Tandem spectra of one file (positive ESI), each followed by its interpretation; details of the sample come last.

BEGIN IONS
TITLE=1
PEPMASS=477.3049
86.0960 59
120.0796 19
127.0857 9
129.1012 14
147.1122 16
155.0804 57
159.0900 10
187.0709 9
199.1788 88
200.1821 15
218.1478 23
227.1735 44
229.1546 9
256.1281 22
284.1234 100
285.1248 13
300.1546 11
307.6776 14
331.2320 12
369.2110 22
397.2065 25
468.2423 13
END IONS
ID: Fragments with one fitting formula: 159.0900 C10H11N2+, 86.0960 C5H12N+. Commonly read as 86.0960 (leucine or isoleucine immonium), though other structures fit. Retention time: 3.6 min.

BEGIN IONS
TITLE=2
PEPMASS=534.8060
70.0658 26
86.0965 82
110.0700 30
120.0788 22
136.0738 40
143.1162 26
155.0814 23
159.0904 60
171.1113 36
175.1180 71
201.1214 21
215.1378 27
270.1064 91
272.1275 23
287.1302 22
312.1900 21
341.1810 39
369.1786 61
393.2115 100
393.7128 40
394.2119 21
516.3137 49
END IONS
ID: Fragments with one fitting formula: 159.0904 C10H11N2+, 110.0700 C5H8N3+, 86.0965 C5H12N+. Commonly read as 159.0904 (tryptophan immonium), 110.0700 (histidine immonium), 86.0965 (leucine or isoleucine immonium), though other structures fit. Retention time: 3.5 min.

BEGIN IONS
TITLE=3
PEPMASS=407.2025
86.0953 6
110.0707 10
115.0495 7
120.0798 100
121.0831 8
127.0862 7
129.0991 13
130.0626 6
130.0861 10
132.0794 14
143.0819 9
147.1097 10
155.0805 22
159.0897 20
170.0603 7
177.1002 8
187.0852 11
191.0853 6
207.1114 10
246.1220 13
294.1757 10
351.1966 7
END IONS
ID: Fragments with one fitting formula: 159.0897 C10H11N2+, 132.0794 C9H10N+, 130.0861 C6H12NO2+, 127.0862 C6H11N2O+, 86.0953 C5H12N+. Commonly read as 159.0897 (tryptophan immonium), though other structures fit. Retention time: 3.5 min.

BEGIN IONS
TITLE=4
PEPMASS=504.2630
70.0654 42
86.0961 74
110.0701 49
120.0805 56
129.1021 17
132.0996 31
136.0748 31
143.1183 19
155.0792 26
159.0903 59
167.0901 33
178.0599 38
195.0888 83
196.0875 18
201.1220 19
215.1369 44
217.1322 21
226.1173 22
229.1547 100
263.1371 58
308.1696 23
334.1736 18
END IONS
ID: Fragments with one fitting formula: 159.0903 C10H11N2+, 129.1021 C6H13N2O+, 110.0701 C5H8N3+, 86.0961 C5H12N+, 70.0654 C4H8N+. Commonly read as 159.0903 (tryptophan immonium), 110.0701 (histidine immonium), 86.0961 (leucine or isoleucine immonium), though other structures fit. Retention time: 3.5 min.

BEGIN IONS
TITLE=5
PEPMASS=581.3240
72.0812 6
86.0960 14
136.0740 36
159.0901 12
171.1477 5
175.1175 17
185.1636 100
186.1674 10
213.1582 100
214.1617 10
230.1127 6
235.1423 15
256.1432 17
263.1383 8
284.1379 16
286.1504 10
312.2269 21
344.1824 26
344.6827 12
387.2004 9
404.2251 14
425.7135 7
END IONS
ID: Fragments with one fitting formula: 159.0901 C10H11N2+, 86.0960 C5H12N+, 72.0812 C4H10N+. Retention time: 3.6 min.

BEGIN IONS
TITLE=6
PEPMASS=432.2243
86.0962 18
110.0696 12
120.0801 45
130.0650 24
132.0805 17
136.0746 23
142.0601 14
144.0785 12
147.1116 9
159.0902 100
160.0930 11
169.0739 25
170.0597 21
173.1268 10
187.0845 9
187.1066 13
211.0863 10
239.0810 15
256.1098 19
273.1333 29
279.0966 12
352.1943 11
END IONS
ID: [M+H]+ of C21H29N5O5; a weak lead is CC(C)CC(NC(=O)C(N)Cc1c[nH]c2ccccc12)C(=O)NC(CC(N)=O)C(=O)O or something close to it. Estimated probability 0.51. Retention time: 3.5 min.
Peak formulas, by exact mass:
- 86.0962 C5H12N+
- 110.0696 C5H8N3+
- 130.0650 C9H8N+
- 132.0805 C9H10N+
- 136.0746 C8H10NO+
- 142.0601 C5H8N3O2+
- 147.1116 C6H15N2O2+
- 159.0902 C10H11N2+
- 169.0739 C11H9N2+
- 170.0597 C11H8NO+
- 173.1268 C8H17N2O2+
- 187.0845 C11H11N2O+
- 187.1066 C8H15N2O3+
- 211.0863 C13H11N2O+
- 239.0810 C14H11N2O2+
- 256.1098 C19H14N+
- 273.1333 C14H17N4O2+
- 279.0966 C13H15N2O5+
- 352.1943 C16H26N5O4+

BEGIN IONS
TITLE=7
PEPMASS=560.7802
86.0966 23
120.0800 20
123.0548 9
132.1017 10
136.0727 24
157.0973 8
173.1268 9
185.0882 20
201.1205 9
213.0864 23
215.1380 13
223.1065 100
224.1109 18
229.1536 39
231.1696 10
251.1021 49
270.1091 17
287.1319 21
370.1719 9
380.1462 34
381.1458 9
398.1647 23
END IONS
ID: Fragments with one fitting formula: 132.1017 C6H14NO2+, 86.0966 C5H12N+. Commonly read as 86.0966 (leucine or isoleucine immonium), though other structures fit. Retention time: 3.7 min.

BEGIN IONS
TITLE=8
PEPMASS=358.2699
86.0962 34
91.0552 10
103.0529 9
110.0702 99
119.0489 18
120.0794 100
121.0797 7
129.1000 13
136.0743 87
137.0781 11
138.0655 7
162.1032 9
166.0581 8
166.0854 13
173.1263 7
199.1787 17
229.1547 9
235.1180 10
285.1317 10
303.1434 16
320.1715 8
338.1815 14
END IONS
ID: Ion formula probably C18H36N3O4+. Estimated probability 0.64. Retention time: 3.6 min.
Peak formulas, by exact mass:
- 86.0962 C5H12N+
- 103.0529 C8H7+
- 110.0702 C5H8N3+
- 119.0489 C8H7O+
- 136.0743 C8H10NO+
- 138.0655 C6H8N3O+
- 166.0854 C9H12NO2+
- 173.1263 C8H17N2O2+
- 199.1787 C11H23N2O+

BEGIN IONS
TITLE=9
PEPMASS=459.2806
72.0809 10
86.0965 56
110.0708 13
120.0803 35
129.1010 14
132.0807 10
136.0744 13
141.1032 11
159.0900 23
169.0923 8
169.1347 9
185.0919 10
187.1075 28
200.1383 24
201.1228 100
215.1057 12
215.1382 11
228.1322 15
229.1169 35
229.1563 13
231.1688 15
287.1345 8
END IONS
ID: Fragments with one fitting formula: 159.0900 C10H11N2+, 132.0807 C9H10N+, 86.0965 C5H12N+, 72.0809 C4H10N+. Commonly read as 159.0900 (tryptophan immonium), 86.0965 (leucine or isoleucine immonium), though other structures fit. Retention time: 3.5 min.

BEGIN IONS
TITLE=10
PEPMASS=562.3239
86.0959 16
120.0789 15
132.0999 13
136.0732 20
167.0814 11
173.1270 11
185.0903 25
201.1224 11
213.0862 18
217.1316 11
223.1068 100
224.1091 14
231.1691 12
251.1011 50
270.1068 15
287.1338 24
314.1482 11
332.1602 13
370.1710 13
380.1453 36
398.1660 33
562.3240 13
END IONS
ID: C28H44N5O7+; most likely C28H43N5O7 as [M+H]+. No structure assigned. Likely class: Polypeptides. A better scan would help confirm this. Estimated probability 0.93. Retention time: 3.7 min.
Peak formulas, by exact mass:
- 86.0959 C5H12N+
- 136.0732 C6H8N4+•
- 173.1270 C8H17N2O2+
- 185.0903 C8H13N2O3+
- 201.1224 C9H17N2O3+
- 213.0862 C9H13N2O4+
- 217.1316 C13H17N2O+
- 223.1068 C11H15N2O3+
- 231.1691 C11H23N2O3+
- 251.1011 C12H15N2O4+
- 270.1068 C11H16N3O5+
- 287.1338 C11H19N4O5+
- 314.1482 C17H20N3O3+
- 332.1602 C19H24O5+•
- 398.1660 C16H24N5O7+
- 562.3240 C28H44N5O7+ (precursor)
Possible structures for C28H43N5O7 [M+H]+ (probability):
- CCC(C)C(NC(=O)C(CO)NC(=O)C1CCCN1C(=O)C(N)Cc1ccccc1)C(=O)NC(C(=O)O)C(C)C (in silico) (0.06)
- CC(C)CC(NC(=O)C(CO)NC(=O)C1CCCN1C(=O)C(N)Cc1ccccc1)C(=O)NC(C(=O)O)C(C)C (in silico) (0.05)
- something else (0.89)

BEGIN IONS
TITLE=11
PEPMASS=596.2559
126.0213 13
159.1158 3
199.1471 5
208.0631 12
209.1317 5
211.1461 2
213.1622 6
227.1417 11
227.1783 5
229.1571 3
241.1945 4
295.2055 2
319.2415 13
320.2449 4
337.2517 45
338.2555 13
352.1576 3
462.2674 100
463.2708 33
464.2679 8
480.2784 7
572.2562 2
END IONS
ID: [M+H]+ of C26H45NO10S2; a weak lead is 3-Sulfocholyltaurine, CC(CCC(=O)NCCS(=O)(=O)O)C1CCC2C3C(O)CC4CC(OS(=O)(=O)O)CCC4(C)C3CC(O)C12C or something close to it. Likely class: Steroids and steroid derivatives. Estimated probability 0.53. Retention time: 3.9 min.
Peak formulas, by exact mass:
- 126.0213 C2H8NO3S+
- 199.1471 C15H19+
- 208.0631 C7H14NO4S+
- 209.1317 C16H17+
- 213.1622 C16H21+
- 227.1417 C16H19O+
- 227.1783 C17H23+
Possible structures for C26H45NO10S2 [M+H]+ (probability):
- 3-Sulfocholyltaurine, CC(CCC(=O)NCCS(=O)(=O)O)C1CCC2C3C(O)CC4CC(OS(=O)(=O)O)CCC4(C)C3CC(O)C12C (0.40)
- CC(CCC(=O)NCCS(=O)(=O)O)C1CCC2C3C(OS(=O)(=O)O)CC4CC(O)CCC4(C)C3CC(O)C12C (0.13)
- CC(CCC(=O)NCCS(=O)(=O)O)C1CCC2C3C(OS(=O)(=O)O)C(O)C4CC(O)CCC4(C)C3CCC12C (0.06)
- something else (0.41)

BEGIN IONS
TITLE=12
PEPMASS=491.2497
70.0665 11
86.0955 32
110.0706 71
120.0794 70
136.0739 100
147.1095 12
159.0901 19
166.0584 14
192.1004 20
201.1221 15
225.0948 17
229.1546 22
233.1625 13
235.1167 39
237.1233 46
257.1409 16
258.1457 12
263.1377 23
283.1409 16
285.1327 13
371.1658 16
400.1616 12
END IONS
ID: C24H35N4O7+; most likely C24H34N4O7 as [M+H]+. No structure assigned. A better scan would help confirm this. Estimated probability 0.76. Retention time: 3.4 min.
Peak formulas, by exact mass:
- 86.0955 C5H12N+
- 110.0706 C5H8N3+
- 136.0739 C8H10NO+
- 159.0901 C10H11N2+
- 192.1004 C11H14NO2+
- 201.1221 C9H17N2O3+
- 225.0948 C8H17O7+
- 229.1546 C14H19N3+•
- 233.1625 C14H21N2O+
- 237.1233 C15H15N3+•
- 263.1377 C14H19N2O3+
- 283.1409 C17H19N2O2+
- 371.1658 C16H25N3O7+•
- 400.1616 C21H24N2O6+•
Possible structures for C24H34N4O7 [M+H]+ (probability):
- CCC(C)C(NC(=O)C1CCCN1C(=O)C(Cc1ccccc1)NC(=O)C(N)CC(=O)O)C(=O)O (in silico) (0.10)
- CC(C)CC(NC(=O)C1CCCN1C(=O)C(Cc1ccccc1)NC(=O)C(N)CC(=O)O)C(=O)O (in silico) (0.04)
- something else (0.86)

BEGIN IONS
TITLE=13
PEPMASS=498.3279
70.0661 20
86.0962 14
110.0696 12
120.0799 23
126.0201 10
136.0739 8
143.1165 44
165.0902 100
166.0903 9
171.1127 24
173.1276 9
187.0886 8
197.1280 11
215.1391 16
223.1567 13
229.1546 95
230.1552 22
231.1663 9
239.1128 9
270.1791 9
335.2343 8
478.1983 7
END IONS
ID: C24H44N5O6+; most likely C24H43N5O6 as [M+H]+. No structure assigned. A better scan would help confirm this. Estimated probability 0.86. Retention time: 3.7 min.
Peak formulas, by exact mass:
- 86.0962 C5H12N+
- 110.0696 C5H8N3+
- 136.0739 C8H10NO+
- 143.1165 C7H15N2O+
- 165.0902 C10H13O2+
- 173.1276 C8H17N2O2+
- 197.1280 C10H17N2O2+
- 215.1391 C13H17N3+•
- 229.1546 C14H19N3+•
- 239.1128 C10H15N4O3+
- 270.1791 C13H24N3O3+

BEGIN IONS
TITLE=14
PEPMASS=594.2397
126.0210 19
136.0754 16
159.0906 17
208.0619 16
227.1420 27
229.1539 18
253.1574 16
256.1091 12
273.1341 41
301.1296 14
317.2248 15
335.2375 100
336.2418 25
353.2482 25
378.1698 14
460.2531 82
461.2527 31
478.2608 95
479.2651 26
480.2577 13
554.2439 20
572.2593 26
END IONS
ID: C26H44NO10S2+; most likely C26H43NO10S2 as [M+H]+. No structure assigned. Likely class: Steroids and steroid derivatives. Estimated probability 0.82. Retention time: 3.8 min.
Peak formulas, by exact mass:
- 126.0210 C2H8NO3S+
- 136.0754 C8H10NO+
- 208.0619 C7H14NO4S+
- 227.1420 C16H19O+
- 253.1574 C18H21O+
- 256.1091 C19H14N+
- 273.1341 C16H19NO3+•
- 301.1296 C11H25O7S+
- 317.2248 C24H29+
- 335.2375 C21H35OS+
- 353.2482 C21H37O2S+
- 378.1698 C20H28NO4S+
- 461.2527 C23H41O7S+
Possible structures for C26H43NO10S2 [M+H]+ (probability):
- CC(CCC(=O)NCCS(=O)(=O)O)C1CCC2C3C(=O)CC4CC(OS(=O)(=O)O)CCC4(C)C3CC(O)C12C (in silico) (0.04)
- CC(CCC(=O)NCCS(=O)(=O)O)C1CCC2C3C(OS(=O)(=O)O)CC4CC(=O)CCC4(C)C3CC(O)C12C (in silico) (0.03)
- CC(CCC(=O)NCCS(=O)(=O)O)C1CCC2C3C(O)CC4CC(=O)CCC4(C)C3CC(OS(=O)(=O)O)C12C (in silico) (0.03)
- something else (0.90)

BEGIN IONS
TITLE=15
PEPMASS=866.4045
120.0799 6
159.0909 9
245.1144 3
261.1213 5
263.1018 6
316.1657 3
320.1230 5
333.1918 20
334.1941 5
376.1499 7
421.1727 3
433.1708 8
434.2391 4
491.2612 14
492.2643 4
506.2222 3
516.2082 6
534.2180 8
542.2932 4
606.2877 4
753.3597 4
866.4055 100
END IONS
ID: Mass differences fit C12H20O10 to 542.2932. Retention time: 3.5 min.

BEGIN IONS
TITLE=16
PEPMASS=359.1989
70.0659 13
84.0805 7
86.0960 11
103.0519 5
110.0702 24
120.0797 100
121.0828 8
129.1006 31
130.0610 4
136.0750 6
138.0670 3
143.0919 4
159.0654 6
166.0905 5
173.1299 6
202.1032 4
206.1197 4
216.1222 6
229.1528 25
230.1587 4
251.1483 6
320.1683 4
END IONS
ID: Fragments with one fitting formula: 136.0750 C8H10NO+, 86.0960 C5H12N+, 84.0805 C5H10N+. Retention time: 3.6 min.

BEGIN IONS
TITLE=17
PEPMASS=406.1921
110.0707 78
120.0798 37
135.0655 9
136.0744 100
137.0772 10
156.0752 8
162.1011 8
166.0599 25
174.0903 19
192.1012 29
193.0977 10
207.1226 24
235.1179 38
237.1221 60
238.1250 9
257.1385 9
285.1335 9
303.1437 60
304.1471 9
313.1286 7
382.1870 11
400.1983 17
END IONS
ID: Fragments with one fitting formula: 156.0752 C6H10N3O2+. Retention time: 3.6 min.

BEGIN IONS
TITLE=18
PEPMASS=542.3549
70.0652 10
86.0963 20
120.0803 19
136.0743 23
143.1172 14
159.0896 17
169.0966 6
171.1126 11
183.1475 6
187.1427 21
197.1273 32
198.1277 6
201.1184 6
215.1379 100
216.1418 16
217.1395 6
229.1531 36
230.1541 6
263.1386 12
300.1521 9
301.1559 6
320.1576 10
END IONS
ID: C26H48N5O7+; most likely C26H47N5O7 as [M+H]+. No structure assigned. Estimated probability 0.86. Retention time: 3.7 min.
Peak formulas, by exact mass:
- 70.0652 C4H8N+
- 86.0963 C5H12N+
- 136.0743 C8H10NO+
- 143.1172 C7H15N2O+
- 159.0896 C10H11N2+
- 169.0966 C8H13N2O2+
- 171.1126 C8H15N2O2+
- 183.1475 C10H19N2O+
- 187.1427 C9H19N2O2+
- 197.1273 C10H17N2O2+
- 215.1379 C10H19N2O3+
- 229.1531 C11H21N2O3+
- 263.1386 C14H19N2O3+
- 300.1521 C13H22N3O5+

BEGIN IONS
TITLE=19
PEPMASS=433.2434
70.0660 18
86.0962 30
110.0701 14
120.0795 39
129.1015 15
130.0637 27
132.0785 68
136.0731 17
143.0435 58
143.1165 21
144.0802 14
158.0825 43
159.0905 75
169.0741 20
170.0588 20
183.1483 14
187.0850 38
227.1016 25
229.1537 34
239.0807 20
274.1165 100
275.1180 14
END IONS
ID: Ion formula probably C22H33N4O5+. Estimated probability 0.69. Retention time: 3.6 min.
Peak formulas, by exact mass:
- 86.0962 C5H12N+
- 110.0701 C5H8N3+
- 129.1015 C6H13N2O+
- 130.0637 C9H8N+
- 136.0731 C6H8N4+•
- 143.0435 C5H7N2O3+
- 143.1165 C7H15N2O+
- 144.0802 C10H10N+
- 158.0825 C10H10N2+•
- 159.0905 C10H11N2+
- 169.0741 C11H9N2+
- 170.0588 C11H8NO+
- 183.1483 C10H19N2O+
- 187.0850 C11H11N2O+
- 227.1016 C10H15N2O4+
- 229.1537 C11H21N2O3+
- 274.1165 C14H16N3O3+

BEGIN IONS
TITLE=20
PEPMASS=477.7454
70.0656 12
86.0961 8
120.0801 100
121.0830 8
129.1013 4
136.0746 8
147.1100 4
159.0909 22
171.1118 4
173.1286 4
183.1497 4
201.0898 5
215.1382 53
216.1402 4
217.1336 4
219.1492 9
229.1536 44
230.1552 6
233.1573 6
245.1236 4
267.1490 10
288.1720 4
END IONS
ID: Fragments with one fitting formula: 86.0961 C5H12N+, 70.0656 C4H8N+. Retention time: 3.6 min.

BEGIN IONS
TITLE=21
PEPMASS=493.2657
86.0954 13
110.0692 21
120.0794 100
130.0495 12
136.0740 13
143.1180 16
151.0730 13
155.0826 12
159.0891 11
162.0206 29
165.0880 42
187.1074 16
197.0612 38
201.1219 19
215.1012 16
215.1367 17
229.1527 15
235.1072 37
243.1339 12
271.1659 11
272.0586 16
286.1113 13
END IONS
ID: C24H37N4O7+; most likely C24H36N4O7 as [M+H]+. No structure assigned. Likely class: Polypeptides. A better scan would help confirm this. Estimated probability 0.89. Retention time: 3.7 min.
Peak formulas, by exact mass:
- 86.0954 C5H12N+
- 130.0495 C5H8NO3+
- 136.0740 C8H10NO+
- 151.0730 C7H9N3O+•
- 165.0880 C8H11N3O+•
- 187.1074 C8H15N2O3+
- 201.1219 C9H17N2O3+
- 215.1012 C9H15N2O4+
- 215.1367 C10H19N2O3+
- 229.1527 C11H21N2O3+
- 235.1072 C12H15N2O3+
- 243.1339 C14H17N3O+•

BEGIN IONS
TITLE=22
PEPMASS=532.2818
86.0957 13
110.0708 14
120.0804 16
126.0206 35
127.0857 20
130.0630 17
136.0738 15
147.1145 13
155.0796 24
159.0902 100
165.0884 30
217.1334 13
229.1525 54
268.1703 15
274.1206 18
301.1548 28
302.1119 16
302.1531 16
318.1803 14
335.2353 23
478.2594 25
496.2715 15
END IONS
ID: Fragments with one fitting formula: 159.0902 C10H11N2+, 86.0957 C5H12N+. Commonly read as 159.0902 (tryptophan immonium), though other structures fit. Retention time: 3.7 min.

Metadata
Organism: Mus musculus
Acquired on: impact
Preparation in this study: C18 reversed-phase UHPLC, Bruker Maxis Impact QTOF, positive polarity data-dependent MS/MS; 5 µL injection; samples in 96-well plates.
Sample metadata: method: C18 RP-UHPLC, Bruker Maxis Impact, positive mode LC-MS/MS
Keywords: GNPS, Metabolomics, mus musculus
